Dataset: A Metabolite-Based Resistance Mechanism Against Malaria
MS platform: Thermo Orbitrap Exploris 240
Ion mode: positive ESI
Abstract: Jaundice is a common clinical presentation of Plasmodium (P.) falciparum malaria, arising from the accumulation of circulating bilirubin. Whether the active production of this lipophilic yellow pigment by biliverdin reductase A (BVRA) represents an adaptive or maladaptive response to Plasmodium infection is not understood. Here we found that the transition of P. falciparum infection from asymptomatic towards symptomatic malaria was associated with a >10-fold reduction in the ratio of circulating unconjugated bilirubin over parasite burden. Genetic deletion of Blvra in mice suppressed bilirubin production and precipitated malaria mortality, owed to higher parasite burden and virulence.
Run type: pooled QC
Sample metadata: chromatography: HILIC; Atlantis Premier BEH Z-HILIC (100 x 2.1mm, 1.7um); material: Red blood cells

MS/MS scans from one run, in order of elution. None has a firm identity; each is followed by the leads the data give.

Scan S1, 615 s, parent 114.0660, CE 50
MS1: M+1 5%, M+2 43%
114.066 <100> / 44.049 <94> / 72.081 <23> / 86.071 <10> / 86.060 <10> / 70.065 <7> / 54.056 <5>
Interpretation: [M+H]+ of C4H7N3O, probably Creatinine, CN1CC(=O)NC1=N. Likely class: Carboxylic acids and derivatives. Confidence 0.87.
Peak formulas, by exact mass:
  m/z 44.049 C2H6N+
  m/z 86.071 C3H8N3+
  m/z 114.066 C4H8N3O+ (precursor)
Candidates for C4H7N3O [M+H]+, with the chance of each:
  Creatinine, CN1CC(=O)NC1=N: 0.87
  none of these: 0.13

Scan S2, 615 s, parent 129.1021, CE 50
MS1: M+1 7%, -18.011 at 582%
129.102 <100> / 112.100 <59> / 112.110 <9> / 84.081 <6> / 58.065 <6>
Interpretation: Ion C6H13N2O+, likely [M+H]+ of C6H12N2O; structure open. Confidence 0.79.
Peak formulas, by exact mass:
  m/z 58.065 C3H8N+
  m/z 84.081 C5H10N+
  m/z 129.102 C6H13N2O+ (precursor)
Candidates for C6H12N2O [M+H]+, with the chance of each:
  NC1CCCCNC1=O: 0.32
  CCC1=NCCCN1O: 0.04
  N-(piperidin-3-ylmethylidene)hydroxylamine, ON=CC1CCCNC1: 0.03
  none of these: 0.61

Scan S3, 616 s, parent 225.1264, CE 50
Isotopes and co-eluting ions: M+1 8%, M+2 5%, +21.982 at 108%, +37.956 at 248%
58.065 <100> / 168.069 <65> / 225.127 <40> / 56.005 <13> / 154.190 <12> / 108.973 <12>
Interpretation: Ion C8H21N2O3S+, likely [M+H]+ of C8H20N2O3S; structure open. Confidence 0.74.
Peak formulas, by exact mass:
  m/z 58.065 C3H8N+
  m/z 168.069 C5H14NO3S+
  m/z 225.127 C8H21N2O3S+ (precursor)
